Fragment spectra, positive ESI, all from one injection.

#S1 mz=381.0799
201.015 49 (C9H6NaO4+),
203.054 264 (C8H11O6+),
205.070 46 (C8H13O6+),
219.026 42 (C9H8NaO5+),
379.124 257,
381.080 999 (precursor)
Result: Tentative composition C15H18NaO10+. It comes off at 0.2 min.

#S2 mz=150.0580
61.013 999,
72.003 40,
74.024 223 (C2H4NO2+ (loss of C3H8S)),
84.045 123 (C4H6NO+ (loss of CH6OS)),
85.028 54 (C4H5O2+ (loss of CH7NS)),
87.026 233 (C4H7S+ (loss of CH5NO2)),
102.055 253 (C4H8NO2+ (loss of CH4S)),
104.053 199 (C4H10NS+ (loss of CH2O2)),
105.001 36,
133.032 383 (C5H9O2S+ (loss of NH3))
Result: [M+H]+ of C5H11NO2S: Methionine, CSCCC(N)C(=O)O. Class: Carboxylic acids and derivatives. It comes off at 0.3 min.
Candidates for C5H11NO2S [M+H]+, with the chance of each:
- Methionine, CSCCC(N)C(=O)O (0.96)
- none of these (0.04)

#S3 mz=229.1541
70.066 118 (C4H8N+),
96.082 63,
114.056 106 (C5H8NO2+),
114.090 27,
116.070 37,
124.075 59 (C7H10NO+),
126.090 31,
142.086 999 (C7H12NO2+ (loss of C4H9NO)),
143.089 57,
229.155 862 (precursor)
Result: Tentatively Tmap, CC(C(=O)N1CCCC1C(=O)[O-])[N+](C)(C)C (C11H21N2O3, [M]+). It comes off at 0.4 min.
Candidates, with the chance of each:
- Tmap, CC(C(=O)N1CCCC1C(=O)[O-])[N+](C)(C)C as [M]+ (0.68)
- C[N+](C)(C)CCC(=O)N1CCCC1C(=O)O as [M]+ (in silico) (0.03)
- none of these (0.29)

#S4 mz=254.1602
98.061 61,
125.071 205 (C6H9N2O+),
150.068 26,
167.118 311 (C9H15N2O+ (loss of C2H5N3O)),
168.118 35,
194.126 43,
195.113 999 (C10H15N2O2+ (loss of CH5N3)),
196.116 116,
197.124 24,
254.160 106 (precursor)
Result: [M+H]+ of C11H19N5O2; a weak lead is Verpacamide A, NC(N)=NCCCC1NC(=O)C2CCCN2C1=O or something close to it. Class: Carboxylic acids and derivatives. It comes off at 0.4 min.
Candidates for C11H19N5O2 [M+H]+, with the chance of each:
- Verpacamide A, NC(N)=NCCCC1NC(=O)C2CCCN2C1=O (0.68)
- none of these (0.32)

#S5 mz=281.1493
107.049 103 (C7H7O+),
133.065 122 (C9H9O+),
134.059 550 (C8H8NO+),
135.063 61,
147.045 92,
148.075 200 (C9H10NO+),
176.072 102,
235.143 533 (C13H19N2O2+ (loss of CH2O2)),
236.147 96,
281.150 999 (precursor)
Result: Tentative composition C14H21N2O4+. Class: Carboxylic acids and derivatives. It comes off at 0.7 min.
Candidates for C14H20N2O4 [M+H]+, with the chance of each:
- CCC(C)C(N=Cc1c(CO)cnc(C)c1O)C(=O)O (0.17)
- Val-Tyr, CC(C)C(N)C(=O)NC(Cc1ccc(O)cc1)C(=O)O (0.03)
- none of these (0.80)

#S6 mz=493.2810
119.049 75 (C8H7O+),
155.118 208 (C8H15N2O+),
214.189 77,
229.202 168 (C11H25N4O+),
251.070 199 (C16H11O3+),
265.085 670 (C17H13O3+),
266.088 124,
450.241 55,
464.256 137 (C27H34N3O4+ (loss of CH3N)),
493.281 999 (precursor)
Result: [M+H]+ of C28H36N4O4; a weak lead is O=C1C2c3cc(ccc3OC2c2ccc(O)cc2)C2CC(O)=NCCCN1CCCCNCCCN2 or something close to it. It comes off at 3.4 min.
Candidates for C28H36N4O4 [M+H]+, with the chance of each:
- O=C1C2c3cc(ccc3OC2c2ccc(O)cc2)C2CC(O)=NCCCN1CCCCNCCCN2 (0.35)
- O=C1CC2NCCCNCCCCN(CCCN1)C(=O)C=Cc1ccc(O)c(c1)Oc1ccc2cc1 (0.12)
- O=C1CC2NCCCNCCCCN(CCCN1)C(=O)C1c3c(cccc32)OC1c1ccc(O)cc1 (0.11)
- O=C1CC2NCCCCNCCCN(CCCN1)C(=O)C1c3cc2ccc3OC1c1ccc(O)cc1 (0.06)
- none of these (0.36)

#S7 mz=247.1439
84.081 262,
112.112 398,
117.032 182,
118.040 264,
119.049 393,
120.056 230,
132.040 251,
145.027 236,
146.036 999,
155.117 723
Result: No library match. Ranked ion formulas (unconfirmed): C14H19N2O2+ 0.78. If C14H19N2O2+: fragments: 155.117 C8H15N2O+, 145.027 C9H5O2+, 119.049 C8H7O+, 112.112 C7H14N+, 84.081 C5H10N+. It comes off at 3.5 min.

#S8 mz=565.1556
325.071 515 (C18H13O6+),
337.070 394 (C19H13O6+),
349.072 385,
379.082 999,
391.082 426,
397.091 387 (C21H17O8+),
409.092 739,
427.103 373 (C22H19O9+),
433.091 390 (C24H17O8+),
511.124 489 (C26H23O11+ (loss of 3 H2O))
Result: Composition C26H29O14+; not identified further. Class: Flavonoids. It comes off at 3.5 min.

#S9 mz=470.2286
146.164 98,
163.039 976 (C9H7O3+),
164.041 83,
220.097 999 (C12H14NO3+),
221.096 100 (C16H13O+),
237.118 90,
291.170 428 (C16H23N2O3+),
308.198 704,
309.204 197,
470.229 138 (precursor)
Result: [M+H]+ of C25H31N3O6; a weak lead is NCCCN(CCCCNC(=O)C=Cc1ccc(O)c(O)c1)C(=O)C=Cc1ccc(O)c(O)c1 or something close to it. It comes off at 3.5 min.
Candidates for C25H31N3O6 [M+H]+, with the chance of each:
- Di-caffeoyl-spermidine, O=C(C=Cc1ccc(O)c(O)c1)NCCCCNCCCNC(=O)C=Cc1ccc(O)c(O)c1 (0.30)
- NCCCCN(CCCNC(=O)C=Cc1ccc(O)c(O)c1)C(=O)C=Cc1ccc(O)c(O)c1 (0.11)
- NCCCN(CCCCNC(=O)C=Cc1ccc(O)c(O)c1)C(=O)C=Cc1ccc(O)c(O)c1 (0.06)
- none of these (0.53)

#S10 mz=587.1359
449.087 102,
467.095 154,
479.094 123,
497.106 273,
527.114 127 (C24H24NaO12+ (loss of C2H4O2)),
533.108 110,
551.118 337,
569.129 899 (C26H26NaO13+ (loss of H2O)),
570.132 239,
587.137 999 (precursor)
Result: Tentatively Schaftoside, O=c1cc(-c2ccc(O)cc2)oc2c(C3OCC(O)C(O)C3O)c(O)c(C3OC(CO)C(O)C(O)C3O)c(O)c12 (C26H28O14, [M+Na]+). Class: Flavonoids. It comes off at 3.5 min.
Candidates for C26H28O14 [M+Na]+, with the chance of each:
- Schaftoside, O=c1cc(-c2ccc(O)cc2)oc2c(C3OCC(O)C(O)C3O)c(O)c(C3OC(CO)C(O)C(O)C3O)c(O)c12 (0.60)
- Isoschaftoside, O=c1cc(-c2ccc(O)cc2)oc2c(C3OC(CO)C(O)C(O)C3O)c(O)c(C3OCC(O)C(O)C3O)c(O)c12 (0.11)
- COc1ccc(-c2cc(=O)c3c(O)c(C4OCC(O)C(O)C4O)c(O)c(C4OCC(O)C(O)C4O)c3o2)cc1O (0.03)
- none of these (0.26)

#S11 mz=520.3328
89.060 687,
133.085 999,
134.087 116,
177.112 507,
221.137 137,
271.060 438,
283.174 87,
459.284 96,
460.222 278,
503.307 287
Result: [M+NH4]+ of C22H46O12, probably undecaethylene glycol, OCCOCCOCCOCCOCCOCCOCCOCCOCCOCCOCCO. It comes off at 3.7 min.

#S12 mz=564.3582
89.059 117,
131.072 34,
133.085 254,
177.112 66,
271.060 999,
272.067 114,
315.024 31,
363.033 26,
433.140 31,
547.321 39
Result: Composition C24H54NO13+; not identified further. It comes off at 3.8 min.

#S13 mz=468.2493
145.028 263 (C9H5O2+),
147.044 511 (C9H7O2+),
177.054 999 (C10H9O3+),
178.058 114,
204.102 356 (C12H14NO2+),
234.112 337 (C13H16NO3+),
292.201 312 (C16H26N3O2+),
305.185 111 (C17H25N2O3+),
322.212 329 (C17H28N3O3+),
468.250 174 (precursor)
Result: [M+H]+ of C26H33N3O5; a weak lead is COc1cc(C=CC(=O)NCCCCN(CCCN)C(=O)C=Cc2ccc(O)cc2)ccc1O or something close to it. Class: Cinnamic acids and derivatives. It comes off at 3.9 min.
Candidates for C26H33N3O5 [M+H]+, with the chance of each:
- COc1cc(C=CC(=O)NCCCCN(CCCN)C(=O)C=Cc2ccc(O)cc2)ccc1O (0.12)
- COc1cc(C=CC(=O)NCCCCNCCCNC(=O)C=Cc2ccc(O)cc2)ccc1O (0.11)
- COc1cc(C=CC(=O)N(CCCCN)CCCNC(=O)C=Cc2ccc(O)cc2)ccc1O (0.10)
- COc1cc(C=CC(=O)NCCCNCCCCNC(=O)C=Cc2ccc(O)cc2)ccc1O (0.05)
- none of these (0.62)

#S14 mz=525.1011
255.065 358 (C15H11O4+),
277.047 999 (C15H10NaO4+),
278.048 135,
295.054 55,
329.034 60,
439.098 145 (C21H20NaO9+ (loss of C3H2O3)),
481.111 701 (C23H22NaO10+ (loss of CO2)),
482.116 218,
483.122 55,
525.100 409 (precursor)
Result: [M+Na]+ of C24H22O12; probably Malonyldaidzin, O=C(O)CC(=O)OCC1OC(Oc2ccc3c(=O)c(-c4ccc(O)cc4)coc3c2)C(O)C(O)C1O or a near isomer. It comes off at 3.9 min.
Candidates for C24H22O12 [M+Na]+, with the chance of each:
- Malonyldaidzin, O=C(O)CC(=O)OCC1OC(Oc2ccc3c(=O)c(-c4ccc(O)cc4)coc3c2)C(O)C(O)C1O (0.43)
- O=C(O)CC(=O)OCC1OC(Oc2cc(O)c3c(=O)c(-c4ccccc4)coc3c2)C(O)C(O)C1O (0.07)
- none of these (0.50)

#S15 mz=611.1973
85.028 42 (C4H5O2+),
129.054 45 (C6H9O3+),
153.017 119 (C7H5O4+),
177.055 68 (C10H9O3+),
195.028 53 (C9H7O5+),
263.054 60 (C13H11O6+),
301.070 61 (C16H13O6+),
303.086 999 (C16H15O6+),
304.089 165,
369.098 22
Result: [M+H]+ of C28H34O15; a weak lead is Hesperidin, COc1ccc(C2CC(=O)c3c(O)cc(OC4OC(COC5OC(C)C(O)C(O)C5O)C(O)C(O)C4O)cc3O2)cc1O or something close to it. Class: Flavonoids. It comes off at 4.1 min.
Candidates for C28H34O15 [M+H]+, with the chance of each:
- Hesperidin, COc1ccc(C2CC(=O)c3c(O)cc(OC4OC(COC5OC(C)C(O)C(O)C5O)C(O)C(O)C4O)cc3O2)cc1O (0.52)
- Neohesperidin, COc1ccc(C2CC(=O)c3c(O)cc(OC4OC(CO)C(O)C(O)C4OC4OC(C)C(O)C(O)C4O)cc3O2)cc1O (0.15)
- none of these (0.33)

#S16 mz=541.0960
271.059 147,
272.066 22,
293.042 999 (C15H10NaO5+),
294.046 124,
345.033 32,
363.041 35,
455.097 139 (C23H19O10+ (loss of CH3NaO3)),
497.105 98 (C23H22NaO11+ (loss of CO2)),
523.083 46 (C24H20NaO12+ (loss of H2O)),
541.096 365 (precursor)
Result: [M+Na]+ of C24H22O13; probably Malonylgenistin, O=C(O)CC(=O)OCC1OC(Oc2cc(O)c3c(=O)c(-c4ccc(O)cc4)coc3c2)C(O)C(O)C1O or a near isomer. It comes off at 4.2 min.
Candidates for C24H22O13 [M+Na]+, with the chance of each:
- Malonylgenistin, O=C(O)CC(=O)OCC1OC(Oc2cc(O)c3c(=O)c(-c4ccc(O)cc4)coc3c2)C(O)C(O)C1O (0.23)
- O=C(O)CC(=O)OCC1OC(Oc2cc(O)c3c(=O)cc(-c4ccc(O)cc4)oc3c2)C(O)C(O)C1O (0.16)
- none of these (0.61)

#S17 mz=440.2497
115.040 13,
117.034 34,
133.050 13,
145.028 271 (C9H5O2+),
146.032 23,
149.059 40 (C9H9O2+),
177.054 999 (C10H9O3+),
178.056 64,
265.155 104,
266.151 12
Result: C19H38NO10+; most likely C19H34O10 as [M+NH4]+. No structure assigned. Class: Fatty Acyls. A better scan would help confirm this. It comes off at 4.3 min.

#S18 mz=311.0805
92.049 183 (C6H6N+ (piece *c1ccc(N)cc1)),
108.044 329 (C6H6NO+),
154.061 112 (C6H8N3O2+ (piece *Nc1cc(OC)nc(OC)n1)),
155.068 75,
156.011 385 (C6H6NO2S+ (piece *S(=O)(=O)c1ccc(N)cc1)),
156.076 999 (C6H10N3O2+ (piece *Nc1cc(OC)nc(OC)n1)),
173.058 74,
218.022 80 (C6H8N3O4S+ (piece *S(=O)(=O)Nc1cc(OC)nc(OC)n1)),
245.103 117 (C12H13N4O2+ (loss of H2O2S)),
311.080 204 (precursor)
Result: [M+H]+ of C12H14N4O4S, probably Sulfadimethoxine, COc1cc(NS(=O)(=O)c2ccc(N)cc2)nc(OC)n1. Class: Benzene and substituted derivatives. It comes off at 4.4 min.
Candidates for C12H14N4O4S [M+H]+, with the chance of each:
- Sulfadimethoxine, COc1cc(NS(=O)(=O)c2ccc(N)cc2)nc(OC)n1 (0.79)
- sulphamoprine, COc1cc(OC)nc(NS(=O)(=O)c2ccc(N)cc2)n1 (0.09)
- Sulfadoxine, COc1ncnc(NS(=O)(=O)c2ccc(N)cc2)c1OC (0.05)
- none of these (0.07)

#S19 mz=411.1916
117.033 45 (C8H5O+),
145.028 357 (C9H5O2+),
146.031 36,
147.043 447 (C9H7O2+ coumaroyl acylium),
148.047 52,
149.061 53,
177.054 999 (C10H9O3+ feruloyl acylium),
178.058 114,
235.144 66 (C13H19N2O2+ (piece *NCCCCNC(=O)C=Cc1ccc(O)cc1)),
265.154 56 (C14H21N2O3+)
Result: [M+H]+ of C23H26N2O5, probably COc1cc(C=CC(=O)NCCCCNC(=O)C=Cc2ccc(O)cc2)ccc1O. Class: Cinnamic acids and derivatives. It comes off at 4.5 min.
Candidates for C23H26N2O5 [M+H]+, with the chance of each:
- COc1cc(C=CC(=O)NCCCCNC(=O)C=Cc2ccc(O)cc2)ccc1O (0.72)
- Coumaroyl feruloylputrescine, COc1cc(C=CC(=O)N(CCCCN)C(=O)C=Cc2ccc(O)cc2)ccc1O (0.04)
- none of these (0.24)

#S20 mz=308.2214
136.077 67,
262.212 50,
290.212 640 (C18H28NO2+ (loss of H2O)),
291.214 160,
308.221 999 (precursor)
Result: Composition C18H30NO3+; not identified further. A better scan would help confirm this. It comes off at 4.7 min.

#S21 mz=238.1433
109.064 71 (C7H9O+),
119.086 55 (C9H11+),
136.112 253 (C9H14N+),
137.099 33,
148.076 121 (C9H10NO+ (loss of C4H10O2)),
149.082 82,
150.129 39,
178.122 999 (C11H16NO+ (loss of C2H4O2)),
179.124 79,
238.145 109 (precursor)
Result: C13H20NO3+; most likely C13H19NO3 as [M+H]+. No structure assigned. It comes off at 5.5 min.

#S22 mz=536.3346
104.107 206 (C5H14NO+),
124.999 59,
184.073 999 (C5H15NO4P+),
185.075 52,
279.037 31,
481.087 63,
500.246 76,
500.316 31,
518.325 298 (C26H49NO7P+ (loss of H2O)),
519.326 60
Result: C26H51NO8P+; most likely C26H50NO8P as [M+H]+. No structure assigned. Class: Glycerophospholipids. It comes off at 5.8 min.

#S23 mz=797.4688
141.017 454 (C6H5O4+),
145.048 135,
159.028 160 (C6H7O5+),
163.059 141 (C6H11O5+),
203.179 192 (C15H23+),
217.196 136 (C16H25+),
423.362 999 (C30H47O+),
424.365 373,
441.372 731 (C30H49O2+),
442.377 218
Result: [M+H]+ of C42H68O14; a weak lead is Soyasaponin III, CC1(C)CC(O)C2(C)CCC3(C)C(=CCC4C5(C)CCC(OC6OC(C(=O)O)C(O)C(O)C6OC6OC(CO)C(O)C(O)C6O)C(C)(CO)C5CCC43C)C2C1 or something close to it. Class: Prenol lipids. It comes off at 5.9 min.
Candidates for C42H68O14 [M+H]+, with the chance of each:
- Soyasaponin III, CC1(C)CC(O)C2(C)CCC3(C)C(=CCC4C5(C)CCC(OC6OC(C(=O)O)C(O)C(O)C6OC6OC(CO)C(O)C(O)C6O)C(C)(CO)C5CCC43C)C2C1 (0.69)
- CC1(C)CC2C3=CCC4C5(C)CCC(OC6OC(C(=O)O)C(O)C(O)C6OC6OC(CO)C(O)C(O)C6O)C(C)(CO)C5CCC4(C)C3(C)CCC2(C)CC1O (0.07)
- none of these (0.24)

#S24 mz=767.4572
141.018 427 (C6H5O4+),
203.179 243 (C15H23+),
217.195 137 (C16H25+),
221.190 142 (C15H25O+),
247.206 190 (C17H27O+),
423.363 999 (C30H47O+),
424.364 278,
441.372 836 (C30H49O2+),
442.377 295,
599.395 148 (C36H55O7+)
Result: [M+H]+ of C41H66O13; probably Soyasaponin IV, CC1(C)CC(O)C2(C)CCC3(C)C(=CCC4C5(C)CCC(OC6OC(C(=O)O)C(O)C(O)C6OC6OCC(O)C(O)C6O)C(C)(CO)C5CCC43C)C2C1 or a near isomer. It comes off at 6.0 min.
Candidates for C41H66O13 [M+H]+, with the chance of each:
- Soyasaponin IV, CC1(C)CC(O)C2(C)CCC3(C)C(=CCC4C5(C)CCC(OC6OC(C(=O)O)C(O)C(O)C6OC6OCC(O)C(O)C6O)C(C)(CO)C5CCC43C)C2C1 (0.31)
- CC1(C)CC(O)C2(C)CCC3(C)C(=CCC4C5(C)CCC(OC6OC(C(=O)O)C(O)C(O)C6OC6OC(CO)C(O)C6O)C(C)(CO)C5CCC43C)C2C1 (0.05)
- none of these (0.64)

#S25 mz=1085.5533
127.039 85 (C6H7O3+),
141.016 86,
145.049 363 (C6H9O4+),
163.059 153 (C6H11O5+),
217.195 82 (C16H25+),
405.351 234 (C30H45+),
423.361 999 (C30H47O+),
424.365 294,
567.404 129,
599.394 95 (C36H55O7+)
Result: [M+H]+ of C54H84O22; probably CC1=C(O)C(=O)CC(OC2CC(C)(C)CC3C4=CCC5C6(C)CCC(OC7OC(C(=O)O)C(O)C(O)C7OC7OC(CO)C(O)C(O)C7OC7OC(CO)C(O)C(O)C7O)C(C)(CO)C6CCC5(C)C4(C)CCC23C)O1 or a near isomer. Class: Prenol lipids. It comes off at 6.0 min.
Candidates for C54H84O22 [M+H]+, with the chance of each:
- CC1=C(O)C(=O)CC(OC2CC(C)(C)CC3C4=CCC5C6(C)CCC(OC7OC(C(=O)O)C(O)C(O)C7OC7OC(CO)C(O)C(O)C7OC7OC(CO)C(O)C(O)C7O)C(C)(CO)C6CCC5(C)C4(C)CCC23C)O1 (0.70)
- CC1=C(O)C(=O)CC(OC23CCC(C)(C)CC2C2=CCC4C5(C)CCC(OC6OC(C(=O)O)C(O)C(O)C6OC6OC(CO)C(O)C(O)C6OC6OC(CO)C(O)C(O)C6O)C(C)(CO)C5CCC4(C)C2(C)CC3C)O1 (0.07)
- none of these (0.23)

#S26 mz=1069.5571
127.038 90 (C6H7O3+),
141.017 68 (C6H5O4+),
145.049 290 (C6H9O4+),
147.065 73 (C6H11O4+),
217.195 78 (C16H25+),
405.352 224 (C30H45+),
423.362 999 (C30H47O+),
424.366 300,
567.405 124,
599.393 72 (C36H55O7+)
Result: [M+H]+ of C54H84O21; probably Soyasaponin bg, CC1=C(O)C(=O)CC(OC2CC(C)(C)CC3C4=CCC5C6(C)CCC(OC7OC(C(=O)O)C(O)C(O)C7OC7OC(CO)C(O)C(O)C7OC7OC(C)C(O)C(O)C7O)C(C)(CO)C6CCC5(C)C4(C)CCC23C)O1 or a near isomer. It comes off at 6.1 min.
Candidates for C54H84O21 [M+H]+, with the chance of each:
- Soyasaponin bg, CC1=C(O)C(=O)CC(OC2CC(C)(C)CC3C4=CCC5C6(C)CCC(OC7OC(C(=O)O)C(O)C(O)C7OC7OC(CO)C(O)C(O)C7OC7OC(C)C(O)C(O)C7O)C(C)(CO)C6CCC5(C)C4(C)CCC23C)O1 (0.72)
- none of these (0.28)

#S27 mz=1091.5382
85.028 14 (C4H5O2+),
145.051 45,
203.178 18 (C15H23+),
217.195 11 (C16H25+),
423.362 28 (C30H47O+),
491.235 12,
507.131 130,
508.139 28,
607.395 10,
1091.542 999 (precursor)
Result: [M+Na]+ of C54H84O21; probably Soyasaponin bg, CC1=C(O)C(=O)CC(OC2CC(C)(C)CC3C4=CCC5C6(C)CCC(OC7OC(C(=O)O)C(O)C(O)C7OC7OC(CO)C(O)C(O)C7OC7OC(C)C(O)C(O)C7O)C(C)(CO)C6CCC5(C)C4(C)CCC23C)O1 or a near isomer. Class: Prenol lipids. A better scan would help confirm this. It comes off at 6.1 min.
Candidates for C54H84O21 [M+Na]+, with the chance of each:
- Soyasaponin bg, CC1=C(O)C(=O)CC(OC2CC(C)(C)CC3C4=CCC5C6(C)CCC(OC7OC(C(=O)O)C(O)C(O)C7OC7OC(CO)C(O)C(O)C7OC7OC(C)C(O)C(O)C7O)C(C)(CO)C6CCC5(C)C4(C)CCC23C)O1 (0.75)
- none of these (0.25)

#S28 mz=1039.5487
127.039 85 (C6H7O3+),
141.018 82 (C6H5O4+),
145.049 288 (C6H9O4+),
217.195 91 (C16H25+),
405.351 197 (C30H45+),
423.362 999 (C30H47O+),
424.365 318,
441.371 63 (C30H49O2+),
567.404 112,
599.393 79 (C36H55O7+)
Result: [M+H]+ of C53H82O20; probably 3-Rha(1-2)Ara(1-2)GluA-22-DDMP Soyasaponenol B (NMR), CC1=C(O)C(=O)CC(OC2CC(C)(C)CC3C4=CCC5C6(C)CCC(OC7OC(C(=O)O)C(O)C(O)C7OC7OCC(O)C(O)C7OC7OC(C)C(O)C(O)C7O)C(C)(CO)C6CCC5(C)C4(C)CCC23C)O1 or a near isomer. Class: Organooxygen compounds. It comes off at 6.2 min.
Candidates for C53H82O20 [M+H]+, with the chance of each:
- 3-Rha(1-2)Ara(1-2)GluA-22-DDMP Soyasaponenol B (NMR), CC1=C(O)C(=O)CC(OC2CC(C)(C)CC3C4=CCC5C6(C)CCC(OC7OC(C(=O)O)C(O)C(O)C7OC7OCC(O)C(O)C7OC7OC(C)C(O)C(O)C7O)C(C)(CO)C6CCC5(C)C4(C)CCC23C)O1 (0.80)
- none of these (0.20)

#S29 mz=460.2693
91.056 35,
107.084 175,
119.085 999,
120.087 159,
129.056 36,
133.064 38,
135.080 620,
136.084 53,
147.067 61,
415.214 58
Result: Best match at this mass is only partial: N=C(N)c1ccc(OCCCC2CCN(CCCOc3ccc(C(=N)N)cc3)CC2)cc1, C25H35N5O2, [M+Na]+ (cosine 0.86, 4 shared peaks). No confident formula. Low-mass fragments fit 119.085 C9H11+, 107.084 C8H11+. It comes off at 6.3 min.

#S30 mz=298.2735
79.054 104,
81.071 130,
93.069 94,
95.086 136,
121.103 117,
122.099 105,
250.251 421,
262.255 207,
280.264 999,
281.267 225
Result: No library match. Ranked ion formulas (unconfirmed): C18H36NO2+ 0.92. If right, neutral C18H35NO2, [M+H]+. If C18H36NO2+: main product ions: 280.264 C18H34NO+, 250.251 C17H32N+, 95.086 C7H11+, 93.069 C7H9+, 81.071 C6H9+, 79.054 C6H7+. It comes off at 6.3 min.

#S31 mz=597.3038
95.085 32,
98.983 45 (H4O4P+),
155.010 121 (C3H8O5P+),
173.020 41 (C3H10O6P+),
261.036 48 (C6H14O9P+),
263.236 61 (C18H31O+),
335.073 46 (C9H20O11P+),
337.273 999 (C21H37O3+),
338.277 233,
339.281 26
Result: Tentatively the lipid LPI 18:2 (C27H49O12P, [M+H]+). It comes off at 6.6 min.

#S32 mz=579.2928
95.084 82,
98.984 114 (H4O4P+),
123.116 66 (C9H15+),
133.101 63 (C10H13+),
155.010 999 (C3H8O5P+),
245.225 123 (C18H29+),
263.236 272 (C18H31O+),
317.061 90 (C9H18O10P+),
337.274 394 (C21H37O3+),
338.279 92
Result: Tentative composition C27H48O11P+. Class: Glycerophospholipids. It comes off at 6.6 min.

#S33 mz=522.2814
88.038 74 (C3H6NO2+),
98.983 60 (H4O4P+),
155.010 98 (C3H8O5P+),
173.020 127 (C3H10O6P+),
184.072 620 (C5H15NO4P+),
263.234 71,
337.274 999 (C21H37O3+),
338.275 279,
350.268 116 (C21H36NO3+),
351.277 54
Result: Tentatively the lipid LPS 18:2 (C24H44NO9P, [M+H]+). It comes off at 6.7 min.

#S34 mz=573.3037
98.984 37,
155.010 130 (C3H8O5P+),
173.021 34,
239.236 42 (C16H31O+),
261.037 31,
313.273 999 (C19H37O3+),
314.278 203,
315.281 27,
335.074 27,
393.242 16
Result: Likely the lipid LPI 16:0 (C25H49O12P, [M+H]+). It comes off at 6.8 min.

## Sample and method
Source given for the study: food metagenome
Mass spectrometer: maXis
Setting: solid material, frozen
Material: Grain_mixtures_zoo_foods_corn_base
Extract: ethanol-water (19:1)
Method: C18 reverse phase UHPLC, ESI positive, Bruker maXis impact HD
Food category: food_source_plant
Dataset: GFOP - Food - Beverage - Data set 1
